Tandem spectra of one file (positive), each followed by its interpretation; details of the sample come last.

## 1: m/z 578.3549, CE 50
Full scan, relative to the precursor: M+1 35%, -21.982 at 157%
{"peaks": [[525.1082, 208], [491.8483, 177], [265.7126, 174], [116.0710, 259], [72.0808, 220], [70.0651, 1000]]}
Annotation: Best ion formula, uncertain: C29H48N5O7+. A better scan would help confirm this. Retention time: 202 s.
Assigned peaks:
- 70.0651 = C4H8N+
- 72.0808 = C4H10N+
- 116.0710 = C5H10NO2+

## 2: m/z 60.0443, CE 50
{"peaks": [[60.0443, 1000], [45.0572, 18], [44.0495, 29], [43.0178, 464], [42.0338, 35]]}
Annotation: The ion is C2H6NO+. May be an in-source fragment. Retention time: 206 s.
Assigned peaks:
- 42.0338 = C2H4N+ loss of H2O
- 43.0178 = C2H3O+ loss of NH3
- 60.0443 = C2H6NO+ (precursor)

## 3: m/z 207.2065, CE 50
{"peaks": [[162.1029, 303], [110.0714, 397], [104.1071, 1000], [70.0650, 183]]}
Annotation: Best ion formula, uncertain: C10H27N2O2+. Retention time: 212 s.
Assigned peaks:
- 70.0650 = C4H8N+ loss of C6H19NO2
- 104.1071 = C5H14NO+ loss of C5H13NO

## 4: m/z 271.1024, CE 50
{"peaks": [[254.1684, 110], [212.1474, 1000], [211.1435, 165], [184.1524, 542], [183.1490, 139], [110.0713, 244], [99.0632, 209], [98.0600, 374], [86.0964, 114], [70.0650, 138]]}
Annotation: Small ions: 110.0713 C5H8N3+, 98.0600 C5H8NO+, 86.0964 C5H12N+, 70.0650 C4H8N+. Often a marker: 110.0713 (histidine immonium); isomers are possible. Formula: undetermined. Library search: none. The spectrum may be mixed. Retention time: 205 s.

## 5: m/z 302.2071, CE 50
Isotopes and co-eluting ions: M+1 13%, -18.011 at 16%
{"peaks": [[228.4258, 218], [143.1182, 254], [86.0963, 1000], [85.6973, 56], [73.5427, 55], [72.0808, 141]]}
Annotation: Likely formula C14H27N3O4 ([M+H]+, ion C14H28N3O4+). Retention time: 208 s.
Ranked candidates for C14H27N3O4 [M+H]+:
- CC(C)CC(N)C(=O)NCC(=O)NC(CC(C)C)C(=O)O, p=0.28
- Gly-Ile-Ile, CCC(C)C(NC(=O)C(NC(=O)CN)C(C)CC)C(=O)O, p=0.10
- Ala-Val-Ile, CCC(C)C(NC(=O)C(NC(=O)C(C)N)C(C)C)C(=O)O, p=0.06
- Ile-Gly-Ile, CCC(C)C(N)C(=O)NCC(=O)NC(C(=O)O)C(C)CC, p=0.06
- Ala-Val-Leu, CC(C)CC(NC(=O)C(NC(=O)C(C)N)C(C)C)C(=O)O, p=0.06
- other, p=0.44
Assigned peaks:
- 72.0808 = C4H10N+
- 86.0963 = C5H12N+
- 143.1182 = C7H15N2O+ loss of C7H13NO3

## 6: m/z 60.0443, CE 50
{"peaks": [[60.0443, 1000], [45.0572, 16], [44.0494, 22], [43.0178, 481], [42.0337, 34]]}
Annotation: The ion is C2H6NO+. Class: Carboximidic acids and derivatives. May be an in-source fragment. Retention time: 200 s.
Assigned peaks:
- 42.0337 = C2H4N+ loss of H2O
- 43.0178 = C2H3O+ loss of NH3
- 60.0443 = C2H6NO+ (precursor)

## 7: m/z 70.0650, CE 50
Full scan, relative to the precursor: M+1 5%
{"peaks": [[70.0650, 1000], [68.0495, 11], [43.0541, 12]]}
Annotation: The ion is C4H8N+. Retention time: 204 s.
Assigned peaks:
- 43.0541 = C3H7+ loss of HCN
- 70.0650 = C4H8N+ (precursor)

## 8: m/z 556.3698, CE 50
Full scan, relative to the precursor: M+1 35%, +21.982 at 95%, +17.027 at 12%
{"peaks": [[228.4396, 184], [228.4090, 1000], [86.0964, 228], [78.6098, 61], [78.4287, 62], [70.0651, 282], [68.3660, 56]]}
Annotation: Best ion formula, uncertain: C27H50N5O7+. Much of the strong signal is not assigned to this ion. Retention time: 208 s.

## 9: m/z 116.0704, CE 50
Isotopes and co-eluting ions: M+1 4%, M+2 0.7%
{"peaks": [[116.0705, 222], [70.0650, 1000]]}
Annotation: Likely Proline, O=C(O)C1CCCN1 (C5H9NO2, [M+H]+). Class: Carboxylic acids and derivatives. A better scan would help confirm this. Retention time: 205 s.
Ranked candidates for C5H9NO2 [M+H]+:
- Proline, O=C(O)C1CCCN1, p=0.84
- other, p=0.16
Assigned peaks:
- 70.0650 = C4H8N+ pyrrolinium (proline/pyrrolidine immonium)
- 116.0705 = C5H10NO2+ (precursor)

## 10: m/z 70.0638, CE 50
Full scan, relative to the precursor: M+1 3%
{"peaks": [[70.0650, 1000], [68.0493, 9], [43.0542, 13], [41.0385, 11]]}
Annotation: Best ion formula, uncertain: C4H8N+. Retention time: 206 s.
Assigned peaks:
- 41.0385 = C3H5+ loss of CH3N
- 43.0542 = C3H7+ loss of HCN
- 70.0650 = C4H8N+ (precursor)

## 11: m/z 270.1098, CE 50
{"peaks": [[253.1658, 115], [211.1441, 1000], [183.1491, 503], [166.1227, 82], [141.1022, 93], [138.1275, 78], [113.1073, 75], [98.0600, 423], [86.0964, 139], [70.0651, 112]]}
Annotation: The ion is C11H17N4O2S+. The selected precursor is its M+1 isotope peak. The spectrum may be mixed. Retention time: 205 s.

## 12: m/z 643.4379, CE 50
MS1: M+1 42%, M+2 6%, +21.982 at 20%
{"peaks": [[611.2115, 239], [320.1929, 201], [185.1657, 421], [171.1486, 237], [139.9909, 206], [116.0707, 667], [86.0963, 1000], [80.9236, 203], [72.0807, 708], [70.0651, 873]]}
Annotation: Small ions: 171.1486 C9H19N2O+, 116.0707 C5H10NO2+, 86.0963 C5H12N+, 72.0807 C4H10N+, 70.0651 C4H8N+. Often a marker: 86.0963 (leucine or isoleucine immonium), 70.0651 (proline immonium); isomers are possible. Candidate ion formulas, none certain: C31H59N6O8+, score 0.26. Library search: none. Retention time: 206 s.

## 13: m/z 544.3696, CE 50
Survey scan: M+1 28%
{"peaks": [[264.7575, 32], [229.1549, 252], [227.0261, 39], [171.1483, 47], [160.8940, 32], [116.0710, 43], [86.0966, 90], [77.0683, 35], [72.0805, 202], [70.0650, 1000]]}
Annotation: Small ions: 86.0966 C5H12N+, 72.0805 C4H10N+, 70.0650 C4H8N+. Often a marker: 70.0650 (proline immonium); isomers are possible. Formula: undetermined. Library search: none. Retention time: 207 s.

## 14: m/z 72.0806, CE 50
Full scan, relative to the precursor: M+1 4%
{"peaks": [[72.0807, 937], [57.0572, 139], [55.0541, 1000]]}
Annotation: The ion is C4H10N+. Retention time: 213 s.
Assigned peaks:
- 55.0541 = C4H7+ loss of NH3
- 72.0807 = C4H10N+ (precursor)

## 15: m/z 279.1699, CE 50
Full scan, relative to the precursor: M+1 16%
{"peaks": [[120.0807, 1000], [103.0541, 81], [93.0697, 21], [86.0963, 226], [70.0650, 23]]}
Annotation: [M+H]+ of C15H22N2O3; a weak lead is H-Phe-Leu-OH, CC(C)CC(NC(=O)C(N)Cc1ccccc1)C(=O)O or something close to it. Class: Carboxylic acids and derivatives. Retention time: 201 s.
Assigned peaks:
- 86.0963 = C5H12N+ loss of C10H11NO3
- 103.0541 = C8H7+ loss of C7H16N2O3
- 120.0807 = C8H10N+ loss of C7H13NO3

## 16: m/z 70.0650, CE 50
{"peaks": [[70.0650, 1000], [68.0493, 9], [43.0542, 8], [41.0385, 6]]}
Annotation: The ion is C4H8N+. May be an in-source fragment. Retention time: 199 s.
Assigned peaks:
- 41.0385 = C3H5+ loss of CH3N
- 43.0542 = C3H7+ loss of HCN
- 70.0650 = C4H8N+ (precursor)

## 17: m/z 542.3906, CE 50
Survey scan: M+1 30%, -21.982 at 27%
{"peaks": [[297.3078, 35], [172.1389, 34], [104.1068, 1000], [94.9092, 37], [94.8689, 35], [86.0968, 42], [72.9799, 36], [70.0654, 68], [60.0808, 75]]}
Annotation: Small ions: 104.1068 C5H14NO+, 70.0654 C4H8N+, 60.0808 C3H10N+. Often a marker: 104.1068 (choline); isomers are possible. Candidate ion formulas, none certain: C26H56NO10+, score 0.11. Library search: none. Retention time: 214 s.

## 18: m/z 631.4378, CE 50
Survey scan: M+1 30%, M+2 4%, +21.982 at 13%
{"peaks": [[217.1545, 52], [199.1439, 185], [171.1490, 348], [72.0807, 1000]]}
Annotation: Best ion formula, uncertain: C30H59N6O8+. Class: Polypeptides. Retention time: 213 s.
Ranked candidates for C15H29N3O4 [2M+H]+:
- CC(C)C(N)C(=O)NC(C(=O)NC(C(=O)O)C(C)C)C(C)C, p=0.30
- other, p=0.70
Assigned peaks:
- 72.0807 = C4H10N+
- 171.1490 = C9H19N2O+
- 199.1439 = C10H19N2O2+
- 217.1545 = C10H21N2O3+

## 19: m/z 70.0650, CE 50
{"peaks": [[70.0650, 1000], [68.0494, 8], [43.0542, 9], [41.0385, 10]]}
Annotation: The ion is C4H8N+. Retention time: 213 s.
Assigned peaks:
- 41.0385 = C3H5+ loss of CH3N
- 43.0542 = C3H7+ loss of HCN
- 70.0650 = C4H8N+ (precursor)

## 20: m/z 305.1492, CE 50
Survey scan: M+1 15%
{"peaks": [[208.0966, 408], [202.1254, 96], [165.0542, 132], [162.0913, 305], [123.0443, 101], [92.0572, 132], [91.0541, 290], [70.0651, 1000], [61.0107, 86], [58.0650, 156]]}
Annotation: Candidate ion formulas, none certain: C16H21N2O4+, score 0.62. If right, neutral C16H20N2O4, [M+H]+. Assuming C16H21N2O4+: fragment formulas: 208.0966 C11H14NO3+, 165.0542 C9H9O3+, 162.0913 C10H12NO+, 123.0443 C7H7O2+, 91.0541 C7H7+, 70.0651 C4H8N+, 58.0650 C3H8N+. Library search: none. Retention time: 201 s.

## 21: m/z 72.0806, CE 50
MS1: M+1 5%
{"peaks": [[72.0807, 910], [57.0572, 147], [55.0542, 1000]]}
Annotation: The ion is C4H10N+. Retention time: 208 s.
Assigned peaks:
- 55.0542 = C4H7+ loss of NH3
- 72.0807 = C4H10N+ (precursor)

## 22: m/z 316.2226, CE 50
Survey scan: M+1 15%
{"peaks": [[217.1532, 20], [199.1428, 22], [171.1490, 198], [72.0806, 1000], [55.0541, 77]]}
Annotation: [M+H]+ of C15H29N3O4; probably CC(C)C(N)C(=O)NC(C(=O)NC(C(=O)O)C(C)C)C(C)C or a near isomer. Class: Polypeptides. Retention time: 213 s.
Ranked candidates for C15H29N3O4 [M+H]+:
- CC(C)C(N)C(=O)NC(C(=O)NC(C(=O)O)C(C)C)C(C)C, p=0.77
- other, p=0.23
Assigned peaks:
- 55.0541 = C4H7+
- 72.0806 = C4H10N+
- 171.1490 = C9H19N2O+ loss of C6H11NO3

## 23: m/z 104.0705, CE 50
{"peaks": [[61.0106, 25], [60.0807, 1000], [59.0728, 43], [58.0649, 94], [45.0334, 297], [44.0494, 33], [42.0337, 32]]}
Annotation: Likely formula C4H9NO2 ([M+H]+, ion C4H10NO2+). The spectrum may be mixed. Retention time: 200 s.
Assigned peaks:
- 45.0334 = C2H5O+ loss of C2H5NO
- 58.0649 = C3H8N+ loss of CH2O2
- 60.0807 = C3H10N+ loss of CO2

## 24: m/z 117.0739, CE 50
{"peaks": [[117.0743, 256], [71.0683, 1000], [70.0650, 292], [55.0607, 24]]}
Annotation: The ion is C5H10NO2+. The selected precursor is its M+1 isotope peak. Retention time: 199 s.

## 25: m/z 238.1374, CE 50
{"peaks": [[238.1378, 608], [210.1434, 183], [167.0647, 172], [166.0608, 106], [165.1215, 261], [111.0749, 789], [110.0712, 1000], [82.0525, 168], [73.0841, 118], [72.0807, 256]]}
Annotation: Mass differences fit CO to 210.1434. Small ions: 110.0712 C5H8N3+, 72.0807 C4H10N+. Often a marker: 110.0712 (histidine immonium); isomers are possible. Formula: undetermined. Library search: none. Retention time: 214 s.

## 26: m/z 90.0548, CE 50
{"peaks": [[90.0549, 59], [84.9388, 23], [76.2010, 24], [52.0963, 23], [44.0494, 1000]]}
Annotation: Likely formula C3H7NO2 ([M+H]+, ion C3H8NO2+). A better scan would help confirm this. Retention time: 201 s.
Ranked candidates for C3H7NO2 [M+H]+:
- Alanine, CC(N)C(=O)O, p=0.31
- other, p=0.69
Assigned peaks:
- 44.0494 = C2H6N+ loss of CH2O2
- 90.0549 = C3H8NO2+ (precursor)

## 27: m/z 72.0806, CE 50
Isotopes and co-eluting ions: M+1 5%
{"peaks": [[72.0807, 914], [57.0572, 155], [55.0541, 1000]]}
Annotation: The ion is C4H10N+. Retention time: 204 s.
Assigned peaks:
- 55.0541 = C4H7+ loss of NH3
- 72.0807 = C4H10N+ (precursor)

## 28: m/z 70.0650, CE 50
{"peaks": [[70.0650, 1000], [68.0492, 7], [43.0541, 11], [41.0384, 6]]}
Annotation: The ion is C4H8N+. Retention time: 209 s.
Assigned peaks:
- 41.0384 = C3H5+ loss of CH3N
- 43.0541 = C3H7+ loss of HCN
- 70.0650 = C4H8N+ (precursor)

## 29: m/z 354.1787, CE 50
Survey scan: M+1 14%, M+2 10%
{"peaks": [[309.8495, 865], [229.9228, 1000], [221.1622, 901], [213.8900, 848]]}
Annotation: The ion is C15H29KN3O4+. Another ion of the same compound would help confirm this. Much of the strong signal is not assigned to this ion. Retention time: 201 s.

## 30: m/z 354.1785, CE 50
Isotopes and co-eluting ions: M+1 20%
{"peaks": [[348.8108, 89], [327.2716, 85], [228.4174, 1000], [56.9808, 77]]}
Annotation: The ion is C15H29KN3O4+. Another ion of the same compound would help confirm this. Much of the strong signal is not assigned to this ion. Retention time: 212 s.

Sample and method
Organism: Escherichia coli
Mass spectrometer: Thermo Orbitrap Exploris 240
Run details: treatment: untreated growth control; material: culture supernatant; strain: clinical isolate; time: 2 h; timepoint: 2h; sample source: E coli bacteria medium supernatant
Dataset: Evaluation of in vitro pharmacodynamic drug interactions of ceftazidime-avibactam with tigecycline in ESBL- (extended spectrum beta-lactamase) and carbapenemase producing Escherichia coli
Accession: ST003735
